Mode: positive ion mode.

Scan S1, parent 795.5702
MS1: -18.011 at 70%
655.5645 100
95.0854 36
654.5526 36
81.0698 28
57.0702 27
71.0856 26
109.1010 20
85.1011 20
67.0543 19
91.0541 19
Tentative composition C45H81NO8P+. What was isolated is the M+1 isotope of that ion. It comes off at 19.8 min. Energy setting: 27.5.

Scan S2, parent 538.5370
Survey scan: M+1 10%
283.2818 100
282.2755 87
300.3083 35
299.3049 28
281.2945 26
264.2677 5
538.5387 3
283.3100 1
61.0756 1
The ion is C34H69N2O2+. What was isolated is the M+1 isotope of that ion. It comes off at 19.8 min. Energy setting: 27.5.

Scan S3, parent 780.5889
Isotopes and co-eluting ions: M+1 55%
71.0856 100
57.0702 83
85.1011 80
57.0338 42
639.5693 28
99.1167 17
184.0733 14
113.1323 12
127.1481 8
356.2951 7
Tentative composition C45H83NO7P+. Likely class: Glycerophospholipids. It comes off at 19.8 min. Energy setting: 27.5.
Peak formulas, by exact mass: 639.5693: C43H75O3+ (C2H8NO4P lost) | 356.2951: C24H38NO+ | 127.1481: C9H19+ | 113.1323: C8H17+ | 99.1167: C7H15+ | 85.1011: C6H13+ | 71.0856: C5H11+ | 57.0702: C4H9+ | 57.0338: C3H5O+

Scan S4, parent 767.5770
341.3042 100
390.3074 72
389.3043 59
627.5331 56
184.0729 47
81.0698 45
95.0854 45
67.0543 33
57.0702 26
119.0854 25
By mass alone: 119.0854 C9H11+, 95.0854 C7H11+, 81.0698 C6H9+, 67.0543 C5H7+, 57.0702 C4H9+. It comes off at 19.9 min. Energy setting: 27.5.

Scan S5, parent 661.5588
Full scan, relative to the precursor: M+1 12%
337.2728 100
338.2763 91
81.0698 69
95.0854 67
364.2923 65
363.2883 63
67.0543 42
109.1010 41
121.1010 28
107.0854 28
By mass alone: 121.1010 C9H13+, 109.1010 C8H13+, 107.0854 C8H11+, 95.0854 C7H11+, 81.0698 C6H9+, 67.0543 C5H7+. It comes off at 19.9 min. Energy setting: 27.5.

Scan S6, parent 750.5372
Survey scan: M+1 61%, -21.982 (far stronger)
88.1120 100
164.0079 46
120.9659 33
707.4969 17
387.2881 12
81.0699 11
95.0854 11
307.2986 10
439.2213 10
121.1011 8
Ion C41H78NNaO7P+, likely [M+Na]+ of C41H78NO7P; structure open. Likely class: Glycerophospholipids. It comes off at 19.9 min. Energy setting: 27.5.
Peak formulas, by exact mass: 707.4969: C39H73NaO7P+ (C2H5N lost) | 439.2213: C21H37NaO6P+ | 387.2881: C25H39O3+ | 307.2986: C21H39O+ | 164.0079: C2H8NNaO4P+ | 121.1011: C9H13+ | 95.0854: C7H11+ | 88.1120: C5H14N+ | 81.0699: C6H9+

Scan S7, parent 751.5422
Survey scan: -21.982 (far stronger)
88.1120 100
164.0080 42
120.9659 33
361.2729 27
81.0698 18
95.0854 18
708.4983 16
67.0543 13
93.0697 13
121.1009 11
Probably PE O-36:3, C41H78NO7P, as [M+Na]+. What was isolated is the M+1 isotope of that ion. It comes off at 19.9 min. Energy setting: 27.5.

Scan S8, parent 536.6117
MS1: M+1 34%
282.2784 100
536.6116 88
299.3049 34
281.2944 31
Tentative composition C37H78N+. Some main peaks are unassigned, so the spectrum may be mixed. It comes off at 19.9 min. Energy setting: 27.5.

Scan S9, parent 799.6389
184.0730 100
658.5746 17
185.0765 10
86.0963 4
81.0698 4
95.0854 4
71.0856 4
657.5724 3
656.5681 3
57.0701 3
Lipid PC O-38:3 (C46H88NO7P, [M+H]+); chains and positions are not fixed. What was isolated is the M+1 isotope of that ion. The spectrum may be mixed. It comes off at 19.9 min. Energy setting: 27.5.

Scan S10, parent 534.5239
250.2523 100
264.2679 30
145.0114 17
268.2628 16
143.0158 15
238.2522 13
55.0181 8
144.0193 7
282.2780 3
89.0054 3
Tentatively the lipid Cer 35:1;O2 (C35H69NO3, [M+H-H2O]+). Another ion of the same compound would help confirm this. It comes off at 19.9 min. Energy setting: 27.5.
Peak formulas, by exact mass: 268.2628: C17H34NO+ | 264.2679: C18H34N+ | 250.2523: C17H32N+ | 238.2522: C16H32N+ | 55.0181: C3H3O+

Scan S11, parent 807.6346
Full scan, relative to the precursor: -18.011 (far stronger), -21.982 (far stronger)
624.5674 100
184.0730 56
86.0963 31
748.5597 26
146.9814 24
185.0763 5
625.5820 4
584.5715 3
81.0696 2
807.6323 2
Tentatively the lipid SM 40:2;O2 (C45H89N2O6P, [M+Na]+). It comes off at 19.9 min. Energy setting: 27.5.
Peak formulas, by exact mass: 807.6323: C45H89N2NaO6P+ (precursor) | 748.5597: C42H80NNaO6P+ (C3H9N lost) | 624.5674: C40H75NNaO2+ (C5H14NO4P lost) | 146.9814: C2H5NaO4P+ | 86.0963: C5H12N+

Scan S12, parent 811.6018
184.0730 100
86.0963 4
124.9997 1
Probably PC 38:4, C46H84NO8P, as [M+H]+. What was isolated is the M+1 isotope of that ion. The spectrum may be mixed. It comes off at 19.9 min. Energy setting: 27.5.

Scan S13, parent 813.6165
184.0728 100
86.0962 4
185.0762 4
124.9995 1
Lipid PC 38:3 (C46H86NO8P, [M+H]+); chains and positions are not fixed. What was isolated is the M+1 isotope of that ion. The spectrum may be mixed. It comes off at 19.9 min. Energy setting: 27.5.

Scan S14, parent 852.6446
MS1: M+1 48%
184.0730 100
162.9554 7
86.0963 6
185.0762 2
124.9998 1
Tentative composition C49H91NO8P+. It comes off at 19.9 min. Energy setting: 27.5.
Peak formulas, by exact mass: 86.0963: C5H12N+

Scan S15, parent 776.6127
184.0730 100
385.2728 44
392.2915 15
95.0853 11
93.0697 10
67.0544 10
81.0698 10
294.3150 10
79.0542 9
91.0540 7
Tentative composition C43H87NO8P+. The spectrum may be mixed. It comes off at 19.9 min. Energy setting: 27.5.
Peak formulas, by exact mass: 392.2915: C20H43NO4P+ | 385.2728: C25H37O3+ | 294.3150: C20H40N+ | 95.0853: C7H11+ | 93.0697: C7H9+ | 91.0540: C7H7+ | 81.0698: C6H9+ | 79.0542: C6H7+ | 67.0544: C5H7+

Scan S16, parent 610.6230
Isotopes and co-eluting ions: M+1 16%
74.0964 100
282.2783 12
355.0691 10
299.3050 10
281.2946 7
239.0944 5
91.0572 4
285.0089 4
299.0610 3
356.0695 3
Ranked ion formulas (unconfirmed): C38H80N3O2+, score 0.82. If right, neutral C38H79N3O2, [M+H]+. Assuming C38H80N3O2+: fragment formulas: 299.3050 C18H39N2O+, 282.2783 C18H36NO+, 281.2946 C18H37N2+, 74.0964 C4H12N+. It comes off at 19.9 min. Energy setting: 27.5.

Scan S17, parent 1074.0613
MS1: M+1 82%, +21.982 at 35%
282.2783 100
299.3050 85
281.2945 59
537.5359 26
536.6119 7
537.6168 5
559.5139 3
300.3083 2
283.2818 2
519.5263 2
Tentative composition C68H137N4O4+. It comes off at 19.9 min. Energy setting: 27.5.
Peak formulas, by exact mass: 299.3050: C18H39N2O+ | 282.2783: C18H36NO+ | 281.2945: C18H37N2+
Candidates for C34H68N2O2 [2M+H]+, with the chance of each: N-[2-(hexadecanoylamino)ethyl]hexadecanamide, CCCCCCCCCCCCCCCC(=O)NCCNC(=O)CCCCCCCCCCCCCCC (30%) | 2-pentyl-N-[2-(2-pentylundecanoylamino)ethyl]undecanamide, CCCCCCCCCC(CCCCC)C(=O)NCCNC(=O)C(CCCCC)CCCCCCCCC (3%) | CCCCCCCCCCCCCCCC(=O)NCC(C)CNC(=O)CCCCCCCCCCCCC (in silico) (3%) | not listed (64%)

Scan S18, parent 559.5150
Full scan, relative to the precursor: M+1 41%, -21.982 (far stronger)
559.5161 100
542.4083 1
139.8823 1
The ion is C34H68N2NaO2+. Another ion of the same compound would help confirm this. It comes off at 19.9 min. Energy setting: 27.5.

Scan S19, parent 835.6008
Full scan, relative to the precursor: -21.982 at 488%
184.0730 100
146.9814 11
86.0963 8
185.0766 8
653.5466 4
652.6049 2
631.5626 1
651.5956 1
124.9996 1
Probably PC 40:6, C48H84NO8P, as [M+H]+. What was isolated is the M+1 isotope of that ion. It comes off at 20.0 min. Energy setting: 27.5.

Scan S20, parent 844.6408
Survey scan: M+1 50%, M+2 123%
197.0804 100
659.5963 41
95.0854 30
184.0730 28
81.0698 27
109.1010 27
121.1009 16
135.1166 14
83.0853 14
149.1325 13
By mass alone: 149.1325 C11H17+, 135.1166 C10H15+, 121.1009 C9H13+, 109.1010 C8H13+, 95.0854 C7H11+, 83.0853 C6H11+, 81.0698 C6H9+. It comes off at 20.0 min. Energy setting: 27.5.

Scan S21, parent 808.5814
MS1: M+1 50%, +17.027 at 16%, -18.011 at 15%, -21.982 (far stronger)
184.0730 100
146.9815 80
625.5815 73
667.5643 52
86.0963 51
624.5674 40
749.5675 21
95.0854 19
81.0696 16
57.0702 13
The ion is C46H83NO8P+. Likely class: Glycerophospholipids. A better scan would help confirm this. It comes off at 20.0 min. Energy setting: 27.5.
Peak formulas, by exact mass: 667.5643: C44H75O4+ (C2H8NO4P lost) | 95.0854: C7H11+ | 86.0963: C5H12N+ | 81.0696: C6H9+ | 57.0702: C4H9+

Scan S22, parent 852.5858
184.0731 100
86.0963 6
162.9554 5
Probably PC 38:2, C46H88NO8P, as [M+K]+. Another ion of the same compound would help confirm this. The spectrum may be mixed. It comes off at 20.0 min. Energy setting: 27.5.
Peak formulas, by exact mass: 162.9554: C2H5KO4P+ | 86.0963: C5H12N+

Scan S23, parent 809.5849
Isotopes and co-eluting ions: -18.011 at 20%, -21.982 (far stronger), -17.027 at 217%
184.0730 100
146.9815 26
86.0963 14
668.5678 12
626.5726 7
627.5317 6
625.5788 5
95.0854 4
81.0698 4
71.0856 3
The ion is C46H83NO8P+. Likely class: Glycerophospholipids. What was isolated is the M+1 isotope of that ion. It comes off at 20.0 min. Energy setting: 27.5.

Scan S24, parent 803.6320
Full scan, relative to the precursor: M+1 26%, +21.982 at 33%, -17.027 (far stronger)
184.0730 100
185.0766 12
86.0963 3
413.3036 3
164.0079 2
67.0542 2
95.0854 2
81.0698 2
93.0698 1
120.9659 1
Probably PC 37:1, C45H88NO8P, as [M+H]+. What was isolated is the M+1 isotope of that ion. It comes off at 20.0 min. Energy setting: 27.5.

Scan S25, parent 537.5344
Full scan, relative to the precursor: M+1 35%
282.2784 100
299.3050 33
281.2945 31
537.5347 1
[M+H]+ of C34H68N2O2; probably N-[2-(hexadecanoylamino)ethyl]hexadecanamide, CCCCCCCCCCCCCCCC(=O)NCCNC(=O)CCCCCCCCCCCCCCC or a near isomer. It comes off at 20.0 min. Energy setting: 27.5.
Peak formulas, by exact mass: 537.5347: C34H69N2O2+ (precursor) | 299.3050: C18H39N2O+ | 282.2784: C18H36NO+ | 281.2945: C18H37N2+
Candidates for C34H68N2O2 [M+H]+, with the chance of each: N-[2-(hexadecanoylamino)ethyl]hexadecanamide, CCCCCCCCCCCCCCCC(=O)NCCNC(=O)CCCCCCCCCCCCCCC (73%) | 2-hexyl-N-[2-(2-hexyldecanoylamino)ethyl]decanamide, CCCCCCCCC(CCCCCC)C(=O)NCCNC(=O)C(CCCCCC)CCCCCCCC (4%) | not listed (23%)

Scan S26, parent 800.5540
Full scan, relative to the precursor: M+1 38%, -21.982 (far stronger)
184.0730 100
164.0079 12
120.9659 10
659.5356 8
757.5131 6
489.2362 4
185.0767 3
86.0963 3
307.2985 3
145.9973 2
Tentative composition C45H80NNaO7P+. Likely class: Glycerophospholipids. A better scan would help confirm this. It comes off at 20.0 min. Energy setting: 27.5.
Peak formulas, by exact mass: 757.5131: C43H75NaO7P+ (C2H5N lost) | 659.5356: C43H72NaO3+ (C2H8NO4P lost) | 489.2362: C25H39NaO6P+ | 164.0079: C2H8NNaO4P+

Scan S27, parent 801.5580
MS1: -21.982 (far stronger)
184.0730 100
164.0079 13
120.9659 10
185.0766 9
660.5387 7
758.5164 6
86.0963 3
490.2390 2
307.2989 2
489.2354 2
Tentative composition C45H80NNaO7P+. Likely class: Glycerophospholipids. What was isolated is the M+1 isotope of that ion. It comes off at 20.0 min. Energy setting: 27.5.

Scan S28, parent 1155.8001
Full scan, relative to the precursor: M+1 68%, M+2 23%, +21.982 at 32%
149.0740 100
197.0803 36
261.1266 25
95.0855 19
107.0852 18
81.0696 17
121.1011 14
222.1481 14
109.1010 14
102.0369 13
By mass alone: 121.1011 C9H13+, 109.1010 C8H13+, 107.0852 C8H11+, 95.0855 C7H11+, 81.0696 C6H9+. It comes off at 20.0 min. Energy setting: 27.5.

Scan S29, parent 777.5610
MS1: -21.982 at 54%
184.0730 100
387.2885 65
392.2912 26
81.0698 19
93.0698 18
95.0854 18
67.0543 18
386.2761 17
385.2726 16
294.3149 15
Tentative composition C45H79NO7P+. Likely class: Glycerophospholipids. What was isolated is the M+1 isotope of that ion. It comes off at 20.0 min. Energy setting: 27.5.

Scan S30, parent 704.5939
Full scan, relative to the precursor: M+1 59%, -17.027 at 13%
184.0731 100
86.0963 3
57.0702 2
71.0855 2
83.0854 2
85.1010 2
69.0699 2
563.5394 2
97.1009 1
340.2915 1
Tentative composition C40H83NO6P+. A better scan would help confirm this. It comes off at 20.0 min. Energy setting: 27.5.

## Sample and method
Instrument: Thermo Q Exactive Orbitrap
Run type: pooled QC
Method: positive mode
Sample metadata: treatment: High Fat Diet; sample source: Heart; chromatography: Reversed phase; Imtakt Cadenza CD-C18 (150 x 2.1mm, 3um); material: Heart
Study: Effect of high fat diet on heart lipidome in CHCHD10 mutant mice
